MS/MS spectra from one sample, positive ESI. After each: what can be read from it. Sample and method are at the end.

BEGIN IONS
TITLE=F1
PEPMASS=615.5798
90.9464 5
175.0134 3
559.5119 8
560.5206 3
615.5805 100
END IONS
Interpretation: Likely inorganic or metal-containing ion. It comes off at 528 s.

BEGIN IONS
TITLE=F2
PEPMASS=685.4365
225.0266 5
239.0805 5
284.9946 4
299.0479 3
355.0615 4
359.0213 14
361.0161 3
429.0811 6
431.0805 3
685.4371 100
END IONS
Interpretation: Composition C42H63NaO4P+; not identified further. Another ion of the same compound would help confirm this. It comes off at 532 s.

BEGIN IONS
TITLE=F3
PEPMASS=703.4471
226.9398 5
439.1986 15
495.2629 93 C28H41NaO4P+
496.2671 10
551.3275 100
552.3296 8
607.3920 77 C38H56O4P+ (C4H9NaO lost)
608.3938 7
663.4539 63 C42H64O4P+ (HNaO lost)
701.4121 18
END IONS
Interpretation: Best ion formula, uncertain: C42H65NaO5P+. It comes off at 510 s.

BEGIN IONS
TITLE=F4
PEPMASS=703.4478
439.1957 22
495.2625 90 C28H41NaO4P+
496.2716 9
551.3263 100 C32H49NaO4P+ (C10H16O lost)
552.3353 13
563.4642 4
607.3894 75
608.3929 10
663.4557 53 C42H64O4P+ (HNaO lost)
701.4086 12
END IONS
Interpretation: Best ion formula, uncertain: C42H65NaO5P+. It comes off at 505 s.

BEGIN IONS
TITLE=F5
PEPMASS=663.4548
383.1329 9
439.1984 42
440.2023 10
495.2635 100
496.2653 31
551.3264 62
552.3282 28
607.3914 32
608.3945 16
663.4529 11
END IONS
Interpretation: Composition C42H64O4P+; not identified further. It comes off at 495 s.

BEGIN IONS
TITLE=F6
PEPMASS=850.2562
223.0469 23 C10H9NO5+•
284.9973 18
299.0504 26
355.0612 100
356.0613 33 C14H14NO10+
357.0602 22 C18H13O8+
359.0186 30
360.0215 11
371.0922 34 C23H15O5+
429.0836 23 C24H15NO7+•
END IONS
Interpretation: Best ion formula, uncertain: C42H44NO18+. Another ion of the same compound would help confirm this. It comes off at 457 s.

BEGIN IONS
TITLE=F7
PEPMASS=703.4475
194.9827 5 C6H5NaO4P+
439.1997 13 C24H33NaO4P+
495.2615 100
496.2656 11
551.3256 81 C32H49NaO4P+ (C10H16O lost)
552.3296 12
607.3907 84
608.3965 8
663.4545 52 C42H64O4P+ (HNaO lost)
701.4048 14
END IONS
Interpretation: Best ion formula, uncertain: C42H65NaO5P+. It comes off at 506 s.

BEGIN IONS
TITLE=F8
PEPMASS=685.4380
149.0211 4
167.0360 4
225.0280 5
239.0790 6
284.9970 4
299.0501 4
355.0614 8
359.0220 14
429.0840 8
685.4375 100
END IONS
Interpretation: Best ion formula, uncertain: C42H63NaO4P+. Another ion of the same compound would help confirm this. It comes off at 531 s.

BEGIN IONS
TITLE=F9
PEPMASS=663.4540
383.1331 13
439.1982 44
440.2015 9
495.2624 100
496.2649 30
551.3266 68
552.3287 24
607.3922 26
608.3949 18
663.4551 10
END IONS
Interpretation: Composition C42H64O4P+; not identified further. This scan alone may not settle the call. It comes off at 496 s.

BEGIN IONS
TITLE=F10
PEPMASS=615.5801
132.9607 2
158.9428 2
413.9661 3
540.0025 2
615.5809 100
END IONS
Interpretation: Likely inorganic or metal-containing ion. It comes off at 532 s.

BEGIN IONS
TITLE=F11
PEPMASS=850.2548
223.0477 16 C10H9NO5+•
284.9965 18 C6H7NO12+•
299.0500 38
355.0604 100
356.0615 37
357.0578 29
359.0189 41
360.0203 16
371.0911 31 C23H15O5+
429.0814 23 C21H17O10+
END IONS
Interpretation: Best ion formula, uncertain: C42H44NO18+. Another ion of the same compound would help confirm this. It comes off at 461 s.

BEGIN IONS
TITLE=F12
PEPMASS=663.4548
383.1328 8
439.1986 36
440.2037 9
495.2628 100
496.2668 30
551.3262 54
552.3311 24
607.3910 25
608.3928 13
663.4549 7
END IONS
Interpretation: Composition C42H64O4P+; not identified further. This scan alone may not settle the call. It comes off at 498 s.

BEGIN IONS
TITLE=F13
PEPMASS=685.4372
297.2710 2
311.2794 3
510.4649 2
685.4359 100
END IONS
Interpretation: Best ion formula, uncertain: C37H67O7P2+. This scan alone may not settle the call. It comes off at 441 s.

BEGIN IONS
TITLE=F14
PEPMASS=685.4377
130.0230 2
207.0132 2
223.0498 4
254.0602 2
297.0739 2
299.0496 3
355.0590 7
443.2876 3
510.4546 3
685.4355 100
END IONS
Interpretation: Best ion formula, uncertain: C37H67O7P2+. This scan alone may not settle the call. It comes off at 445 s.

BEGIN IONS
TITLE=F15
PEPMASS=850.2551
223.0472 17 C10H9NO5+•
284.9973 15
299.0499 41
355.0608 100
356.0625 37
357.0608 17 C18H13O8+
359.0207 33
360.0204 13 C12H10NO12+
371.0919 34 C23H15O5+
429.0821 27 C21H17O10+
END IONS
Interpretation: Best ion formula, uncertain: C42H44NO18+. Another ion of the same compound would help confirm this. It comes off at 456 s.

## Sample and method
Species named by the depositors: Skin microbe isolates
Instrument: impact HD
Setting: human skin isolate
Medium: TSB
Material: culture extract of skin isolate
Extract: SPE HLB, 100% MeOH elution
Title: Human Skin Microbiome Isolates
